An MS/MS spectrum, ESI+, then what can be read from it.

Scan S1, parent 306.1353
strong (>30%): 96.043 [C5H6NO+] 126.091 [C7H12NO+] 136.075 [C8H10NO+] 138.090 [C8H12NO+] 146.024 164.071 [C9H10NO2+] 166.086 [C9H12NO2+] 180.102 181.104 182.097 [C13H12N+] 201.090 [C13H13O2+] 261.099 291.167
medium (5-30%): 242.117 [C15H16NO2+]
ID: Tentative composition C16H20NO5+. Retention 4.2 min.

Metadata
Organism: Homo sapiens
Mass spectrometer: maXis
Study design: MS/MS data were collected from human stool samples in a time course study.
Method: maXis instrument, MS/MS
Material: stool
Project: Human Stool Study from Human Stool
